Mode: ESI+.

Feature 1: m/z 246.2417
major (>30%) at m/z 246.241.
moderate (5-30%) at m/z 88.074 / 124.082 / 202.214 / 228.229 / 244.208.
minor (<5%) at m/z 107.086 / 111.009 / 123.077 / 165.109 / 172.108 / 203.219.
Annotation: The ion is C14H32NO2+. A better scan would help confirm this. Eluted at 5.1 min.

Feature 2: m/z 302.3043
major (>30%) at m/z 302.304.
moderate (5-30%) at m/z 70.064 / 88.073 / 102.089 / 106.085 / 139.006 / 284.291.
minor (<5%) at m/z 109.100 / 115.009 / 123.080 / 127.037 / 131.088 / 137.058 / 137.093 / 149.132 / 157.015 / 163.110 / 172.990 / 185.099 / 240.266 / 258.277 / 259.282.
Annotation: Tentative composition C18H40NO2+. A better scan would help confirm this. Eluted at 6.5 min.

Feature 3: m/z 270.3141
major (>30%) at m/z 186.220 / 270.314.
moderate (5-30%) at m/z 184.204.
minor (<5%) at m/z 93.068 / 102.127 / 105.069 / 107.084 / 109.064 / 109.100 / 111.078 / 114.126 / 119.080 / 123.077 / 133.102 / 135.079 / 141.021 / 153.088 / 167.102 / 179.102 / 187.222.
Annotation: Tentative composition C18H40N+. A better scan would help confirm this. Eluted at 6.7 min.

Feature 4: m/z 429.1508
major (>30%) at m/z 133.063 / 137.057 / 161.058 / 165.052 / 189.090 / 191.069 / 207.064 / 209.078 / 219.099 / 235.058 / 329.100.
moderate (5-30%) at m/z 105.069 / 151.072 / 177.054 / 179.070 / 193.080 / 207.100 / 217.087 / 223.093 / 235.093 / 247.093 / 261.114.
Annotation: Tentatively CC=C(C)C(=O)OC(c1cc(OC)c2c(c1)OCO2)C(C)OC(=O)C1(C)OC1C or a related isomer (C21H26O8, [M+Na]+). Class: Benzodioxoles. Estimated probability 0.50. Eluted at 6.7 min.
Candidates for C21H26O8 [M+Na]+, with the chance of each: CC=C(C)C(=O)OC(c1cc(OC)c2c(c1)OCO2)C(C)OC(=O)C1(C)OC1C, p=0.19 | COc1cc(C(OC(=O)C=C(C)C)C(C)OC(=O)C2(C)OC2C)cc2c1OCO2, p=0.14 | other, p=0.67

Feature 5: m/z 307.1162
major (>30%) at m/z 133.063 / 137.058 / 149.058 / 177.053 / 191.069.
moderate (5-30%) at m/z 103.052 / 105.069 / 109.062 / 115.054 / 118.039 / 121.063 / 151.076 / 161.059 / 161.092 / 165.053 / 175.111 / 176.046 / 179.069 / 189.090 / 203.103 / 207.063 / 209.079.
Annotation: Precursor loses C6H10O4 to 161.059. Low-mass fragments fit 161.092 C6H13N2O3+, 115.054 C9H7+. No confident formula. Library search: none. Eluted at 6.8 min.

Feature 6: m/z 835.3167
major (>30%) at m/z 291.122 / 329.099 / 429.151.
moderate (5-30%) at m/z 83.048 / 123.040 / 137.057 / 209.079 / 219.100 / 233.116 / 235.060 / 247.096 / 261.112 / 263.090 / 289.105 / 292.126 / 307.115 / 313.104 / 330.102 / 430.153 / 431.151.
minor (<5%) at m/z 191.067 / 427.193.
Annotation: Tentative composition C42H52NaO16+. Estimated probability 0.74. Eluted at 6.8 min.

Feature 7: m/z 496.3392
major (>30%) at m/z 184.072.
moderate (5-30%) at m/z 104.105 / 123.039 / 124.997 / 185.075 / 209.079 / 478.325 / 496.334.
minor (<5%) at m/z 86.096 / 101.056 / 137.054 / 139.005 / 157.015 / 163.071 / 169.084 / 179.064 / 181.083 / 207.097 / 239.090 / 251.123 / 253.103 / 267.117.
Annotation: The ion is C24H51NO7P+. A better scan would help confirm this. Eluted at 7.0 min.

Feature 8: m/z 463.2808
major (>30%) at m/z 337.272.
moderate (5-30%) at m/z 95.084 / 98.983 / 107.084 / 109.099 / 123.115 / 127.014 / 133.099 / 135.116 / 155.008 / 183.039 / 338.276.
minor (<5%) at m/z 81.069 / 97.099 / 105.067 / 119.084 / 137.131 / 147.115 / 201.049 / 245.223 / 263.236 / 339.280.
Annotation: Likely formula C23H43O7P ([M+H]+, ion C23H44O7P+). A better scan would help confirm this. Estimated probability 0.79. Eluted at 7.5 min.
Candidates for C23H43O7P [M+H]+, with the chance of each: CCCCCC=CCC=CCCCCCCCC(=O)OCC(O)COP(=O)(O)OCC, p=0.36 | other, p=0.64

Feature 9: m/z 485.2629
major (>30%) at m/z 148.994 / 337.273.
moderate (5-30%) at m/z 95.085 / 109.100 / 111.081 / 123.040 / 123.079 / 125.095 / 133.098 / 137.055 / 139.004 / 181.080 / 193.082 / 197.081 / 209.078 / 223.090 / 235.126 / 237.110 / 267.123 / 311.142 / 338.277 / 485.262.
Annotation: Tentative composition C23H43NaO7P+. A better scan would help confirm this. Eluted at 7.5 min.

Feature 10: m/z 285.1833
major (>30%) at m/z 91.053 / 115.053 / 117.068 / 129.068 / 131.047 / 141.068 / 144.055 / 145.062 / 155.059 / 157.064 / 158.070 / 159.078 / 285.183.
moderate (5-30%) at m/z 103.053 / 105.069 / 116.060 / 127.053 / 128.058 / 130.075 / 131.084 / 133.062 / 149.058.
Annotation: Low-mass fragments fit 144.055 C8H6N3+. No confident formula. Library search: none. Eluted at 7.7 min.

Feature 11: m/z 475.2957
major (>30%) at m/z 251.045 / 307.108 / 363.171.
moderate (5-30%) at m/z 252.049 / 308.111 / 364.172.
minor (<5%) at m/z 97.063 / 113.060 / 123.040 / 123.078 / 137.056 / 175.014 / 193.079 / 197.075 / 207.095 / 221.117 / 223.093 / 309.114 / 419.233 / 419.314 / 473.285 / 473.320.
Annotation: Likely formula C28H43O4P ([M+H]+, ion C28H44O4P+). Class: Organic phosphoric acids and derivatives. Estimated probability 0.89. Eluted at 8.3 min.
Candidates for C28H43O4P [M+H]+, with the chance of each: bis(2,4-ditert-butylphenyl) hydrogen phosphate, CC(C)(C)c1ccc(OP(=O)(O)Oc2ccc(C(C)(C)C)cc2C(C)(C)C)c(C(C)(C)C)c1, p=0.30 | bis(2,6-ditert-butylphenyl) hydrogen phosphate, CC(C)(C)c1cccc(C(C)(C)C)c1OP(=O)(O)Oc1c(C(C)(C)C)cccc1C(C)(C)C, p=0.07 | CC(C)(C)CC(C)(C)c1ccc(OP(=O)(O)Oc2ccc(C(C)(C)CC(C)(C)C)cc2)cc1, p=0.04 | bis(3,5-ditert-butylphenyl) hydrogen phosphate, CC(C)(C)c1cc(OP(=O)(O)Oc2cc(C(C)(C)C)cc(C(C)(C)C)c2)cc(C(C)(C)C)c1, p=0.03 | other, p=0.56

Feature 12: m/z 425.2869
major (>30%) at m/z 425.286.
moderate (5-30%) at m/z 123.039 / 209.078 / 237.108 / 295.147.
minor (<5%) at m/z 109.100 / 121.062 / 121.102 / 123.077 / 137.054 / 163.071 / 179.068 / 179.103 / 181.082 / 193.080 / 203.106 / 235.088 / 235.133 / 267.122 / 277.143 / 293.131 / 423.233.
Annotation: Tentative composition C22H42NaO6+. Eluted at 8.6 min.

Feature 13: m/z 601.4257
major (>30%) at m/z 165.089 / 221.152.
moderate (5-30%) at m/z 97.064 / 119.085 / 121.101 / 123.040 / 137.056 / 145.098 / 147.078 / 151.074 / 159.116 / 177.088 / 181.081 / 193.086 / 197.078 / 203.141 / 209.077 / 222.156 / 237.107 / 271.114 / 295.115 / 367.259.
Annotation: The ion is C40H57O4+. A better scan would help confirm this. Some main peaks are unassigned, so the spectrum may be mixed. Eluted at 9.0 min.

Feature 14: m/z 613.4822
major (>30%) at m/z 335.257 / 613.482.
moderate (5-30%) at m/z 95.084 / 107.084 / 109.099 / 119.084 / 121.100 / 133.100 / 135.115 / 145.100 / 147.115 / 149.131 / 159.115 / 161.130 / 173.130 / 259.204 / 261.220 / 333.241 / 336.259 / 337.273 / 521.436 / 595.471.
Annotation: Precursor loses H2O to 595.471. The ion is C39H65O5+. A better scan would help confirm this. Eluted at 9.5 min.

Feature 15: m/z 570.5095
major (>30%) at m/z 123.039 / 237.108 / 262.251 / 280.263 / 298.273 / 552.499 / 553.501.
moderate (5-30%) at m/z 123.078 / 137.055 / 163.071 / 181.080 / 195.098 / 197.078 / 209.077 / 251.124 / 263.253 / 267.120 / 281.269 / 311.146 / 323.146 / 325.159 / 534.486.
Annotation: Precursor loses H2O to 552.499, 2 H2O to 534.486. Likely formula C34H67NO5 ([M+H]+, ion C34H68NO5+). Eluted at 9.5 min.

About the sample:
Source given for the study: food metagenome
Instrument: maXis
This injection: material: not entered; method: C18 reverse phase UHPLC, ESI positive, Bruker maXis impact HD
Dataset: GFOP - Food - Beverage - Data set 1
Keywords: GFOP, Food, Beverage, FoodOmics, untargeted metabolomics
